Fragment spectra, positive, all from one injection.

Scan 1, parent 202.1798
202.1797	100% <C11H24NO2+ (precursor)>,
102.0911	33% <C5H12NO+>,
62.0601	12% <C2H8NO+>,
139.0723	5%,
161.0292	2%,
86.0962	2% <C5H12N+>,
193.0542	2%,
171.0409	2%,
85.0646	2% <C5H9O+>,
123.1166	2% <C9H15+ loss of C2H9NO2>,
146.1172	1% <C7H16NO2+ loss of C4H8>,
129.0302	1%,
182.0533	1%,
156.0357	1%
Assignment: [M+H]+ of C11H23NO2; a weak lead is 4-Hydroxy-1-(2-hydroxyethyl)-2,2,6,6-tetramethylpiperidine, CC1(C)CC(O)CC(C)(C)N1CCO or something close to it. A better scan would help confirm this. (p = 0.69). tR 0.3 min.
Chance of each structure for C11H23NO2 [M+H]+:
- 4-Hydroxy-1-(2-hydroxyethyl)-2,2,6,6-tetramethylpiperidine, CC1(C)CC(O)CC(C)(C)N1CCO, p=39%
- not listed, p=61%

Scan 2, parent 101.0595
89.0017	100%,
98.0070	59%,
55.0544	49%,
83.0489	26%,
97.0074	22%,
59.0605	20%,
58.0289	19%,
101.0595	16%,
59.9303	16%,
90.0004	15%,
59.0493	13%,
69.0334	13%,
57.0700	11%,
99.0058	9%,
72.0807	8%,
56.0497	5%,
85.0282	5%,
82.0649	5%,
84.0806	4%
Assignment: Likely formula C5H8O2 ([M+H]+, ion C5H9O2+). tR 0.2 min.

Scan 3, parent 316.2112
316.2108	100% <C16H30NO5+ (precursor)>,
216.1225	74% <C10H18NO4+>,
194.0707	21%,
176.0913	21% <C7H14NO4+>,
159.0648	15% <C7H11O4+>,
102.0911	9% <C5H12NO+>,
123.1165	9% <C9H15+>,
116.1067	8% <C6H14NO+>,
113.0342	5%,
85.0646	5% <C5H9O+>,
217.1260	4%,
84.0806	4% <C5H10N+>,
115.0386	4% <C5H7O3+>,
193.1381	4%,
223.0657	3%,
81.0697	3% <C6H9+>
Assignment: [M+H]+ of C16H29NO5; best candidate, uncertain: COC(=O)CCC(=O)OCCN1C(C)(C)CC(O)CC1(C)C. (p = 0.62). tR 0.3 min.
Chance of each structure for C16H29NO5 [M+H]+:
- COC(=O)CCC(=O)OCCN1C(C)(C)CC(O)CC1(C)C, p=62%
- C=C(CC(=O)OC)OOCCN1C(C)(C)CC(O)CC1(C)C, p=6%
- COC(=O)CCC(=O)OCCN1C(C)(C)CCC(O)C1(C)C, p=3%
- not listed, p=29%

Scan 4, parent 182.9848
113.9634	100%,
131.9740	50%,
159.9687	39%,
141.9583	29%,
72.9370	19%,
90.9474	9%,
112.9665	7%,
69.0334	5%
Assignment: Likely inorganic or metal-containing ion. (p = 0.80). tR 0.2 min.

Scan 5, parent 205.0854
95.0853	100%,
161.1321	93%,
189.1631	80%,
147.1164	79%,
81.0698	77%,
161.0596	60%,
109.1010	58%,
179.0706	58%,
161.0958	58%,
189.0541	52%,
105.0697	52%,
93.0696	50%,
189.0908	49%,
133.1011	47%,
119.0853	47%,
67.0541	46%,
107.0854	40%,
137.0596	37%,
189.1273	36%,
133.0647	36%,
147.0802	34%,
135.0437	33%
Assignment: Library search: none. No confident formula. Losses from the precursor: CO2 to 161.0958, C3H2O3 to 119.0853. Low-mass fragments fit 137.0596 C8H9O2+, 133.1011 C10H13+, 119.0853 C9H11+, 109.1010 C8H13+, 107.0854 C8H11+, 105.0697 C8H9+, 95.0853 C7H11+, 93.0696 C7H9+, 81.0698 C6H9+, 67.0541 C5H7+. tR 0.2 min.

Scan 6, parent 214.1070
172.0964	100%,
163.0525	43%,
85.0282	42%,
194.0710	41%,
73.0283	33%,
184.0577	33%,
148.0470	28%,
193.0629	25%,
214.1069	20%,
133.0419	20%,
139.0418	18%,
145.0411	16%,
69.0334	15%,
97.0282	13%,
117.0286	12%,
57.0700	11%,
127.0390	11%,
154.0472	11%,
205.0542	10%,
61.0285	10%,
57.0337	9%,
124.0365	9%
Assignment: Composition C10H16NO4+; not identified further. tR 0.2 min.

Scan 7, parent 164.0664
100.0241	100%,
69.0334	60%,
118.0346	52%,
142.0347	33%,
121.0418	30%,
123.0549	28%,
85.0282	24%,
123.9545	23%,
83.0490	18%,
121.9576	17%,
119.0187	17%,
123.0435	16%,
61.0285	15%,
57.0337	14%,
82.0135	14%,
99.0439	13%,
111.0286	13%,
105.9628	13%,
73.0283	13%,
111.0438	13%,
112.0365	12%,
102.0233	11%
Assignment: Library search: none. No confident formula. Low-mass fragments fit 111.0438 C6H7O2+, 99.0439 C5H7O2+, 85.0282 C4H5O2+, 83.0490 C5H7O+, 73.0283 C3H5O2+, 69.0334 C4H5O+, 61.0285 C2H5O2+, 57.0337 C3H5O+. tR 0.3 min.

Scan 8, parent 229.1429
109.1009	100% <C8H13+>,
115.9638	77%,
67.0542	48% <C5H7+>,
229.1427	47% <C12H21O4+ (precursor)>,
133.9744	47%,
57.0701	31% <C4H9+>,
173.1166	31% <C9H17O3+ loss of C3H4O>,
95.0853	26% <C7H11+>,
69.0698	22% <C5H9+>,
81.0698	20% <C6H9+>,
83.0854	18% <C6H11+>,
201.0911	17%,
55.0544	15% <C4H7+>,
57.0336	14% <C3H5O+>,
119.0852	14% <C9H11+>,
147.1164	13% <C11H15+ loss of CH6O4>,
168.0654	12%,
170.0802	11%,
71.0854	10% <C5H11+>,
155.1064	10% <C9H15O2+ loss of C3H6O2>,
211.0742	10%,
121.1008	9%
Assignment: Likely formula C12H20O4 ([M+H]+, ion C12H21O4+). (p = 0.81). tR 0.2 min.

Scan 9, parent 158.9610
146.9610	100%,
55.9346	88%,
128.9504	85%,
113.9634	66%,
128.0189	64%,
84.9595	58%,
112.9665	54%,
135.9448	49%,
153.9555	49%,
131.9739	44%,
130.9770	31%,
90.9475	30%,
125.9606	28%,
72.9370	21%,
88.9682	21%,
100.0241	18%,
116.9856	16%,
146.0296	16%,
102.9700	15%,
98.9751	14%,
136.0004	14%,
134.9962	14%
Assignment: Likely inorganic or metal-containing ion. (p = 0.80). tR 0.2 min.

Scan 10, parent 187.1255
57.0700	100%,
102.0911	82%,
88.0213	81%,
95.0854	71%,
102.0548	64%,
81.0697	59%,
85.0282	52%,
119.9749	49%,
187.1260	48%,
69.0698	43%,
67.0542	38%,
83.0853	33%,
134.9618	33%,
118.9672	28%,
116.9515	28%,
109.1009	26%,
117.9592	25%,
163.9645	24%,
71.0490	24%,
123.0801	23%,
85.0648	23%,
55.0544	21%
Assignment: Likely inorganic or metal-containing ion. A better scan would help confirm this. (p = 0.77). tR 0.2 min.

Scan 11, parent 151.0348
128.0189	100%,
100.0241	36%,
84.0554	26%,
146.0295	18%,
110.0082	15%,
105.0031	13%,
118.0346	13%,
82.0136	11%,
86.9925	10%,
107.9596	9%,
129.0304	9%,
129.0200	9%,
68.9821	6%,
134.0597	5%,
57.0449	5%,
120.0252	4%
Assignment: Reads as magnesium adduct ion (MgC5H7N2O2+). A better scan would help confirm this. (p = 0.77). tR 0.3 min.

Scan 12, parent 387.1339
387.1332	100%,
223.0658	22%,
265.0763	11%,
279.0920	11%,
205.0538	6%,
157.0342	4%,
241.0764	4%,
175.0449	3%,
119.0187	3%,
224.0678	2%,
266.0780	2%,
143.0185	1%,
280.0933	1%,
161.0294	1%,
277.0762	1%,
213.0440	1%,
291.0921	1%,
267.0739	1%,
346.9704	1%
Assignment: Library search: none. Ranked ion formulas (unconfirmed): C18H24N2NaO4S+ 0.10. Losses from the precursor: C6H10O4 to 241.0764. tR 0.3 min.

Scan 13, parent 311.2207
293.2093	100%,
81.0697	70% <C6H9+>,
69.0698	58% <C5H9+>,
95.0853	51% <C7H11+>,
97.1010	43% <C7H13+>,
57.0700	42% <C4H9+>,
67.0542	41% <C5H7+>,
83.0853	40% <C6H11+>,
71.0854	40% <C5H11+>,
109.1009	36% <C8H13+>,
292.2265	35%,
107.0851	29% <C8H11+>,
121.1009	25%,
135.1167	24% <C10H15+>,
93.0698	22% <C7H9+>,
275.1996	20% <C18H27O2+ loss of 2 H2O>,
125.0958	18% <C8H13O+>,
55.0545	16% <C4H7+>,
79.0541	16% <C6H7+>,
97.0644	14% <C6H9O+>,
133.1014	14% <C10H13+>,
99.0802	9% <C6H11O+>
Assignment: Composition C18H31O4+; not identified further. (p = 1.00). tR 0.2 min.

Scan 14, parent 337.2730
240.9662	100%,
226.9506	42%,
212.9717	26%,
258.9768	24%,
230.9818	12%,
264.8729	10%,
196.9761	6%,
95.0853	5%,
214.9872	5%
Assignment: Composition C21H37O3+; not identified further. A better scan would help confirm this. Some main peaks are unassigned, so the spectrum may be mixed. tR 0.2 min.

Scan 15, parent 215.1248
139.0723	100%,
151.0722	51%,
215.1244	40% <C7H15N6O2+ (precursor)>,
194.0706	9%,
183.0984	7% <C6H11N6O+ loss of CH4O>,
153.0878	7%,
116.1067	5%,
171.0984	4%
Assignment: [M+H]+ of C7H14N6O2; best candidate, uncertain: 2-N,4-N-bis(methoxymethyl)-1,3,5-triazine-2,4,6-triamine, COCNc1nc(N)nc(NCOC)n1. Class: Triazines. (p = 0.66). tR 0.3 min.
Chance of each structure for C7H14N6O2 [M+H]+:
- 2-N,4-N-bis(methoxymethyl)-1,3,5-triazine-2,4,6-triamine, COCNc1nc(N)nc(NCOC)n1, p=66%
- 2-N,2-N-bis(methoxymethyl)-1,3,5-triazine-2,4,6-triamine, COCN(COC)c1nc(N)nc(N)n1, p=10%
- not listed, p=24%

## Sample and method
Sample origin: Alternaria
MS platform: Q Exactive
Extract: ethyl acetate
Method: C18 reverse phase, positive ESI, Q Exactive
Material: fungal culture extract
Time: 3 weeks
Study: Chemical and Genetic Fungal Diversity
Accession: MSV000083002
